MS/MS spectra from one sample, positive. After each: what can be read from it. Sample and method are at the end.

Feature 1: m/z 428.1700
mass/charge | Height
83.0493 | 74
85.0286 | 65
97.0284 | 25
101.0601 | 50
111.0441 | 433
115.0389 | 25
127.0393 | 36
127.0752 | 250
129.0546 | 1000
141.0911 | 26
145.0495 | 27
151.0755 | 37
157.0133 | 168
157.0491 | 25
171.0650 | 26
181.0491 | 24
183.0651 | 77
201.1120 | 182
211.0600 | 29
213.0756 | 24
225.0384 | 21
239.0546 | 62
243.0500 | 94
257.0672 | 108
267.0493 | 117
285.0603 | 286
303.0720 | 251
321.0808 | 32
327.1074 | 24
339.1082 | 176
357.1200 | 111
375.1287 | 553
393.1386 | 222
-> Low-mass fragments fit 85.0286 C4H5O2+, 83.0493 C5H7O+. Observed at 5.7 min.

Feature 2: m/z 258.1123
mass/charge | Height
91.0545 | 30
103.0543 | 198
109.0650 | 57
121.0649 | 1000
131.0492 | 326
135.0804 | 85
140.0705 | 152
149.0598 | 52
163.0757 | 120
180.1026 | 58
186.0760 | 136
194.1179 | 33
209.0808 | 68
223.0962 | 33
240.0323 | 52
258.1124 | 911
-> Likely formula C15H15NO3 ([M+H]+, ion C15H16NO3+). Estimated probability 0.84. Observed at 6.5 min.
Fragment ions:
  m/z 103.0543 C8H7+ loss of C7H9NO3
  m/z 109.0650 C7H9O+ loss of C8H7NO2
  m/z 121.0649 C8H9O+ loss of C7H7NO2
  m/z 131.0492 C9H7O+ loss of C6H9NO2
  m/z 135.0804 C9H11O+ loss of C6H5NO2
  m/z 140.0705 C7H10NO2+ loss of C8H6O
  m/z 149.0598 C9H9O2+ loss of C6H7NO
  m/z 163.0757 C10H11O2+ loss of C5H5NO
  m/z 258.1124 C15H16NO3+ precursor

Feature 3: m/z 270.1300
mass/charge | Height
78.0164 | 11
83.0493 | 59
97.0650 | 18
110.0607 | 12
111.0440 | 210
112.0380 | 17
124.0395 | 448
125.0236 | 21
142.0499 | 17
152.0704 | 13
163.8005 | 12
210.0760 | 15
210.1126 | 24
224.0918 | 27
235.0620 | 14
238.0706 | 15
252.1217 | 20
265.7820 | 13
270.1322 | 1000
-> Ion formula probably C11H21NNaO5+. This ion alone may not settle the call. Estimated probability 0.69. Observed at 6.3 min.
Fragment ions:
  m/z 83.0493 C5H7O+ loss of C6H14NNaO4
  m/z 97.0650 C6H9O+ loss of C5H12NNaO4
  m/z 111.0440 C6H7O2+ loss of C5H14NNaO3
  m/z 124.0395 C6H6NO2+ loss of C5H15NaO3
  m/z 125.0236 C6H5O3+ loss of C5H16NNaO2
  m/z 210.1126 C11H16NO3+ loss of H5NaO2
  m/z 252.1217 C11H19NNaO4+ loss of H2O
  m/z 270.1322 C11H21NNaO5+ precursor

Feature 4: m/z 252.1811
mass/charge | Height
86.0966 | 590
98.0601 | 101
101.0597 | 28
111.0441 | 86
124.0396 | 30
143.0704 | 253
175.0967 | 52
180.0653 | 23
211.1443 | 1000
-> Low-mass fragments fit 86.0966 C5H12N+. Possible markers: 86.0966 (leucine or isoleucine immonium). Observed at 6.1 min.

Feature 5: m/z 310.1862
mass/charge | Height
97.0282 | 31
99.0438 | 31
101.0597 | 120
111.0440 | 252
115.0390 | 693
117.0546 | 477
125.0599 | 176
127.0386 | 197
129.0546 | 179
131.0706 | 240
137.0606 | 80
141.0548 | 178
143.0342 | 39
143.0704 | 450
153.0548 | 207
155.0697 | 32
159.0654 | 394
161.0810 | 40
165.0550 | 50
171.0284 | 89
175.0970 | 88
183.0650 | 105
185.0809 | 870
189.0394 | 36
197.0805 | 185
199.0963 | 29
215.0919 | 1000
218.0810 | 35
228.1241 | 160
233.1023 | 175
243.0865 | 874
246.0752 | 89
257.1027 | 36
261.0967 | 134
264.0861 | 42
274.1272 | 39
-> Low-mass fragments fit 137.0606 C8H9O2+, 131.0706 C6H11O3+, 117.0546 C5H9O3+. Observed at 5.6 min.

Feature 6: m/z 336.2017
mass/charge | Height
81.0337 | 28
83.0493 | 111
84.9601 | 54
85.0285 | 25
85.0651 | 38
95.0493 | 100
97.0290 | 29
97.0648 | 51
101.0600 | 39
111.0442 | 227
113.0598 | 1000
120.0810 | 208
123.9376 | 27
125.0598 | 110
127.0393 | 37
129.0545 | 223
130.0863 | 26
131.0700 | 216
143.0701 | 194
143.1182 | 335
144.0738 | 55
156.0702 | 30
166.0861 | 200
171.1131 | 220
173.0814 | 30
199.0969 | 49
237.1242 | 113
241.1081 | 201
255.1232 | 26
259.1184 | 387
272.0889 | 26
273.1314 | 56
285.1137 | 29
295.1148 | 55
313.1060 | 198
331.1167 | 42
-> Ion formula probably C15H30NO7+. Estimated probability 0.77. Observed at 6.2 min.
Fragment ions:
  m/z 83.0493 C5H7O+
  m/z 95.0493 C6H7O+
  m/z 97.0648 C6H9O+
  m/z 111.0442 C6H7O2+
  m/z 113.0598 C6H9O2+
  m/z 125.0598 C7H9O2+
  m/z 129.0545 C6H9O3+
  m/z 131.0700 C6H11O3+
  m/z 143.0701 C7H11O3+ loss of C8H19NO4
  m/z 166.0861 C9H12NO2+ loss of C6H18O5
  m/z 241.1081 C12H17O5+ loss of C3H13NO2
  m/z 259.1184 C12H19O6+ loss of C3H11NO

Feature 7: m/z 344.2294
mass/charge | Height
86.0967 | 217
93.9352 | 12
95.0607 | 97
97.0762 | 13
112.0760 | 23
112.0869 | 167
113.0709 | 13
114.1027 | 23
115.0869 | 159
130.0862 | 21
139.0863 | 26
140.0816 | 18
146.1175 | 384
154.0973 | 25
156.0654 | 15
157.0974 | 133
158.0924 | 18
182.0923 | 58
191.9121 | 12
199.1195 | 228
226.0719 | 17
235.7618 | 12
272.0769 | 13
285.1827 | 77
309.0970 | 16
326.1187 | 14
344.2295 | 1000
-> Ion formula probably C15H30N5O4+. Estimated probability 0.58. Observed at 6.3 min.
Fragment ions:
  m/z 86.0967 C5H12N+
  m/z 95.0607 C5H7N2+
  m/z 112.0760 C6H10NO+
  m/z 112.0869 C5H10N3+
  m/z 114.1027 C5H12N3+
  m/z 115.0869 C5H11N2O+
  m/z 130.0862 C6H12NO2+
  m/z 139.0863 C7H11N2O+
  m/z 140.0816 C6H10N3O+
  m/z 146.1175 C7H16NO2+ loss of C8H14N4O2
  m/z 154.0973 C7H12N3O+ loss of C8H18N2O3
  m/z 157.0974 C7H13N2O2+ loss of C8H17N3O2
  m/z 158.0924 C6H12N3O2+ loss of C9H18N2O2
  m/z 182.0923 C8H12N3O2+ loss of C7H18N2O2
  m/z 199.1195 C8H15N4O2+ loss of C7H15NO2
  m/z 344.2295 C15H30N5O4+ precursor

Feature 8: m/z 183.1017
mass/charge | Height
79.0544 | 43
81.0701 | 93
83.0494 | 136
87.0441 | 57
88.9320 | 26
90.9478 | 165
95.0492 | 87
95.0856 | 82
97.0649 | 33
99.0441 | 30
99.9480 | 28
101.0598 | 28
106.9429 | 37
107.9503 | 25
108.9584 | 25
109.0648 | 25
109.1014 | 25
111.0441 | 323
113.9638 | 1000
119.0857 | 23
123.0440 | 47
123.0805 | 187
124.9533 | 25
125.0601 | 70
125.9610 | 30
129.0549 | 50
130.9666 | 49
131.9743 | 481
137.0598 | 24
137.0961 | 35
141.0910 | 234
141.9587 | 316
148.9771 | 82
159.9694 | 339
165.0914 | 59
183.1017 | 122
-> Ion formula probably C10H15O3+. Some main peaks are unassigned, so the spectrum may be mixed. Observed at 5.9 min.

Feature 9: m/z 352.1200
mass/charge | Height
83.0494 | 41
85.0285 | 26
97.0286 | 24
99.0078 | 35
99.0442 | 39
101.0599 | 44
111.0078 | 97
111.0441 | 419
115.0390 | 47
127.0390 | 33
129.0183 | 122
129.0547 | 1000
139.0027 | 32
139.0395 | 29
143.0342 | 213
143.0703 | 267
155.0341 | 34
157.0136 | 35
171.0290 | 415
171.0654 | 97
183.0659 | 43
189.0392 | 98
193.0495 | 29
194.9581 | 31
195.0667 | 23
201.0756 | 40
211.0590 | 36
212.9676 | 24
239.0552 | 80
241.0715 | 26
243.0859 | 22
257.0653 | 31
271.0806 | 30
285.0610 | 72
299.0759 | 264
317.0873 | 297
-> Low-mass fragments fit 129.0547 C6H9O3+, 111.0441 C6H7O2+, 111.0078 C5H3O3+. Observed at 5.4 min.

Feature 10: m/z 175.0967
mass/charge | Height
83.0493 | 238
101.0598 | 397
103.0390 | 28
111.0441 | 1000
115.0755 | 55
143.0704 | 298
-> [M+H]+ of C8H14O4, probably Dimethyl adipate, COC(=O)CCCCC(=O)OC. Estimated probability 0.77. Observed at 6.1 min.
Candidates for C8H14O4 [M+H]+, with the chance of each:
  Dimethyl adipate, COC(=O)CCCCC(=O)OC, p=0.77
  none of these, p=0.23
Fragment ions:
  m/z 83.0493 C5H7O+ loss of C3H8O3
  m/z 101.0598 C5H9O2+ loss of C3H6O2
  m/z 111.0441 C6H7O2+ loss of C2H8O2
  m/z 115.0755 C6H11O2+ loss of C2H4O2
  m/z 143.0704 C7H11O3+ loss of CH4O

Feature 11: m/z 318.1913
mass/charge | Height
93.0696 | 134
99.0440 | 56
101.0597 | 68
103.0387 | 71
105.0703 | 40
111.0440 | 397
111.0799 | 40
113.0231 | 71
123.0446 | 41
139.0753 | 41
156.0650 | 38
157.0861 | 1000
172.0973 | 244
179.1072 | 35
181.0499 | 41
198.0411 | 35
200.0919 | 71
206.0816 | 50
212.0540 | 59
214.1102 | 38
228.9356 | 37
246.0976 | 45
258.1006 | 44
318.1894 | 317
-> Likely formula C15H27NO6 ([M+H]+, ion C15H28NO6+). Estimated probability 0.72. Observed at 6.2 min.
Fragment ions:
  m/z 93.0696 C7H9+
  m/z 99.0440 C5H7O2+
  m/z 101.0597 C5H9O2+
  m/z 103.0387 C4H7O3+
  m/z 105.0703 C8H9+
  m/z 111.0440 C6H7O2+
  m/z 113.0231 C5H5O3+
  m/z 123.0446 C7H7O2+ loss of C8H21NO4
  m/z 139.0753 C8H11O2+ loss of C7H17NO4
  m/z 157.0861 C8H13O3+ loss of C7H15NO3
  m/z 172.0973 C8H14NO3+ loss of C7H14O3
  m/z 200.0919 C9H14NO4+ loss of C6H14O2
  m/z 246.0976 C10H16NO6+ loss of C5H12
  m/z 318.1894 C15H28NO6+ precursor

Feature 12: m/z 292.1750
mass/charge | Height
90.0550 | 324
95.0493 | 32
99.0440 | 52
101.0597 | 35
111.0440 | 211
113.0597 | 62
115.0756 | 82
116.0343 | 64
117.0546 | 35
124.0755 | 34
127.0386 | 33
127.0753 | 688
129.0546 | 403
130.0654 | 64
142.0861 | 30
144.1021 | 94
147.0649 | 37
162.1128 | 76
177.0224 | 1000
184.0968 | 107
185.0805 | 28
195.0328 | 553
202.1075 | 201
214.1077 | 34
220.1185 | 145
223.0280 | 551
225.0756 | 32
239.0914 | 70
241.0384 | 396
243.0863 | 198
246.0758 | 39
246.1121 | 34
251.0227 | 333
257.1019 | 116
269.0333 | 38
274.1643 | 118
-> Precursor loses H2O to 274.1643. Low-mass fragments fit 162.1128 C7H16NO3+, 144.1021 C7H14NO2+, 130.0654 C9H8N+, 116.0343 C4H6NO3+, 115.0756 C6H11O2+, 90.0550 C3H8NO2+. Observed at 6.0 min.

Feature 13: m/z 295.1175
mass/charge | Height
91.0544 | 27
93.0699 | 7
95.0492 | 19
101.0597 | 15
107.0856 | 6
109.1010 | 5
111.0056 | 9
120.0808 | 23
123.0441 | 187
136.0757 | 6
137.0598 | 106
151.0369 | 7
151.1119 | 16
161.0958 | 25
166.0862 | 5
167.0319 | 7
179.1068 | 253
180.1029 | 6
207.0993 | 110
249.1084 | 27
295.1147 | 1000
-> Low-mass fragments fit 151.1119 C10H15O+, 123.0441 C7H7O2+, 120.0808 C8H10N+, 95.0492 C6H7O+, 91.0544 C7H7+. Observed at 6.1 min.

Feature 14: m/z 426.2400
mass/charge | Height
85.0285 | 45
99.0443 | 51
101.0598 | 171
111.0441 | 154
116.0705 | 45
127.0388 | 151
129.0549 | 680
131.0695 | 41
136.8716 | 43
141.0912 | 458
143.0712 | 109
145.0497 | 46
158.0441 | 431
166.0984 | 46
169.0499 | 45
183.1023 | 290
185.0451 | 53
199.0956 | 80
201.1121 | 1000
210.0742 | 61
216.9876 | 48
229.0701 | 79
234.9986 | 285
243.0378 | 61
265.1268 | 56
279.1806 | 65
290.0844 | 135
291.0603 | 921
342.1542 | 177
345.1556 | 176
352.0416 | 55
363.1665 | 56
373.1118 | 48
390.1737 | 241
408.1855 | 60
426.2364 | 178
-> Low-mass fragments fit 141.0912 C8H13O2+, 129.0549 C6H9O3+, 111.0441 C6H7O2+, 101.0598 C5H9O2+, 99.0443 C5H7O2+. Observed at 5.4 min.

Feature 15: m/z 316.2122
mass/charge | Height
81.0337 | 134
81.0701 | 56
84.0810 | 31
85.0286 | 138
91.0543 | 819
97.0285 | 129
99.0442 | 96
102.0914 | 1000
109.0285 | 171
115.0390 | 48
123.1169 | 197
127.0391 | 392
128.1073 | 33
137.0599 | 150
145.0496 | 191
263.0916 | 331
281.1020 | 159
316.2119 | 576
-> Likely formula C16H29NO5 ([M+H]+, ion C16H30NO5+). This scan alone may not settle the call. Estimated probability 0.83. Observed at 5.6 min.
Candidates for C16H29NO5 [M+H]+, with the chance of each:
  COC(=O)CCC(=O)OCCN1C(C)(C)CC(O)CC1(C)C, p=0.09
  CC1(C)CC(OC(=O)CCCC(=O)O)CC(C)(C)N1CCO (in silico), p=0.03
  none of these, p=0.88
Fragment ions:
  m/z 81.0337 C5H5O+
  m/z 81.0701 C6H9+
  m/z 85.0286 C4H5O2+
  m/z 91.0543 C7H7+
  m/z 97.0285 C5H5O2+
  m/z 99.0442 C5H7O2+
  m/z 102.0914 C5H12NO+
  m/z 109.0285 C6H5O2+
  m/z 115.0390 C5H7O3+
  m/z 123.1169 C9H15+ loss of C7H15NO5
  m/z 127.0391 C6H7O3+ loss of C10H23NO2
  m/z 137.0599 C8H9O2+ loss of C8H21NO3
  m/z 145.0496 C6H9O4+ loss of C10H21NO
  m/z 316.2119 C16H30NO5+ precursor

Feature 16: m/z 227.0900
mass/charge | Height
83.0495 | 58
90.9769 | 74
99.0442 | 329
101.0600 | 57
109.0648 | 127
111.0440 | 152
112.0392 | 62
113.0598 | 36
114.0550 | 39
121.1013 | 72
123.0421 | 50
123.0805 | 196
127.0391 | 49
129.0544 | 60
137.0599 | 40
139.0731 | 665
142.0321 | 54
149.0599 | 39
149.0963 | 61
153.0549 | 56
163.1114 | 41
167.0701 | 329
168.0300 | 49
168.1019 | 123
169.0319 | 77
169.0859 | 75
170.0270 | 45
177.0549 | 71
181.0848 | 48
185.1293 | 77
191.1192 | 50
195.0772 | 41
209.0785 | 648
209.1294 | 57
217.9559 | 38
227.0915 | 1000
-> Ion formula probably C11H15O5+. May be an in-source fragment. Observed at 5.4 min.

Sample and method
Species: Serratia plymuthica
MS platform: Q-Exactive
Preparation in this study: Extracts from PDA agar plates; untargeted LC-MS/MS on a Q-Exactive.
Sample: medium: PDA agar; treatment: monoculture
Data set: Fusarium - Serratia Interaction
Repository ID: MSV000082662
